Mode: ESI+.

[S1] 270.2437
252.2325  100 (C16H30NO+ (H2O lost)); 254.2498  26; 95.0863  19 (C7H11+); 253.2355  17; 81.0718  11; 109.1025  10 (C8H13+); 100.0773  8; 222.2211  6; 151.1492  5 (C11H19+); 234.2222  5 (C16H28N+ (2 H2O lost)); 83.0879  5; 86.0610  4; 105.0708  3; 91.0549  3; 251.1960  2; 122.1013  2
Call: Ion C16H32NO2+, likely [M+H]+ of C16H31NO2; structure open. Eluted at 227 s.

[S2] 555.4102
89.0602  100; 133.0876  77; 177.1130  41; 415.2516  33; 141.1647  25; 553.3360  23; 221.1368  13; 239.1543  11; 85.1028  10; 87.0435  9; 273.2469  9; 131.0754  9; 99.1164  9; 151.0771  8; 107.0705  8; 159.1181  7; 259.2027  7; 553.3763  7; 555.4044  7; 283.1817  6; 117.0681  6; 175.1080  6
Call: Best ion formula, uncertain: C29H55N4O6+. The call may need more than this one scan. Eluted at 230 s.

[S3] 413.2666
413.2679  100 (C24H38NaO4+ (precursor)); 355.2617  32 (C22H36NaO2+ (C2H2O2 lost)); 373.2732  26; 337.2529  13; 356.2652  11; 147.1150  10; 171.1192  8; 133.1007  8; 119.0866  7 (C9H11+); 135.1194  7; 187.1467  7; 357.2815  7; 410.7593  7; 105.0698  6 (C8H9+); 149.1331  6 (C11H17+); 81.0708  5 (C6H9+); 319.2375  5; 285.2260  5; 338.2533  5; 167.1102  5; 133.0644  5 (C9H9O+); 201.1284  5 (C14H17O+)
Call: Ion C24H38NaO4+, likely [M+Na]+ of C24H38O4; structure open. Class: Steroids and steroid derivatives. Eluted at 225 s.
Candidates for C24H38O4 [M+Na]+, with the chance of each: 3a,7k-chenodeoxy-cholic-acid, CC(CCC(=O)O)C1CCC2C3C(=O)CC4CC(O)CCC4(C)C3CCC12C: 0.21; 12-Ketolithocholic acid, CC(CCC(=O)O)C1CCC2C3CCC4CC(O)CCC4(C)C3CC(=O)C12C: 0.13; 12alpha-hydroxy-3-oxo-5beta-cholan-24-oate, CC(CCC(=O)O)C1CCC2C3CCC4CC(=O)CCC4(C)C3CC(O)C12C: 0.05; not listed: 0.61

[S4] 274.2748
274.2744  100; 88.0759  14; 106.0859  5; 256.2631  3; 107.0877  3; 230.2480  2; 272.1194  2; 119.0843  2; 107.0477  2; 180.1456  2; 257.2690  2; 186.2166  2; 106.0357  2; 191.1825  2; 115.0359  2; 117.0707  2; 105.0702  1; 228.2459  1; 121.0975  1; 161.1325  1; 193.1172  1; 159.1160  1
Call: Ion formula C16H36NO2+; adduct and structure open. Eluted at 221 s.

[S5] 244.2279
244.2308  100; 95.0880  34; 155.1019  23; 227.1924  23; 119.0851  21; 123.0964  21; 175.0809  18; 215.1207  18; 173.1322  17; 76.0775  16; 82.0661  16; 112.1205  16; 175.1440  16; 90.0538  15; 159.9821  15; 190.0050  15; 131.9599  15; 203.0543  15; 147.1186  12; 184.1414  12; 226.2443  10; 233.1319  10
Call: Best ion formula, uncertain: C14H30NO2+. This scan alone may not settle the call. Eluted at 226 s.

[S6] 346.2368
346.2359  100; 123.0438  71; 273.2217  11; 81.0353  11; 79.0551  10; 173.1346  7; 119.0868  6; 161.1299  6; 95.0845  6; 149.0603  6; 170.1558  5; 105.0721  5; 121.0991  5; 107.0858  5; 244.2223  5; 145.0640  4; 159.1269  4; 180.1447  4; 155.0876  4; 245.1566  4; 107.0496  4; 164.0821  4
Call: Fragments with one fitting formula: 107.0858 C8H11+, 107.0496 C7H7O+. Eluted at 231 s.

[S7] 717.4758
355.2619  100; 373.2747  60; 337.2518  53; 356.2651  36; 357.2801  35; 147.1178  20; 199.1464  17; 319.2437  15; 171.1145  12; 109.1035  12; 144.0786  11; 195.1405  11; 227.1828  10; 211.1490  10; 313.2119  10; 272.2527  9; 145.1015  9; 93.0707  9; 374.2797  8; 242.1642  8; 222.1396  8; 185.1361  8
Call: Fragments with one fitting formula: 147.1178 C11H15+, 145.1015 C11H13+, 93.0707 C7H9+. Eluted at 227 s.

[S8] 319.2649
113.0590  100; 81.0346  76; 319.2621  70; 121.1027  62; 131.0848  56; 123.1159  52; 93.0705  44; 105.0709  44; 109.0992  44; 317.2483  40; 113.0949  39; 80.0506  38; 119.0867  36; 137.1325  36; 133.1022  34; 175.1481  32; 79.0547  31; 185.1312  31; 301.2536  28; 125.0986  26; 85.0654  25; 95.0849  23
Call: Fragments with one fitting formula: 133.1022 C10H13+, 93.0705 C7H9+, 85.0654 C5H9O+, 79.0547 C6H7+. Eluted at 228 s.

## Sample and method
Organism: Homo sapiens
Instrument: maXis
Study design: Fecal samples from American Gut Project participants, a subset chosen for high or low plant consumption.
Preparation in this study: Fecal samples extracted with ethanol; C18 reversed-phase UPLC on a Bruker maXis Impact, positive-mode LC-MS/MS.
This injection: material: feces; extract: ethanol; method: C18 RP-UPLC, Bruker maXis Impact, positive mode
Dataset: AGP high/low plant consumption subset
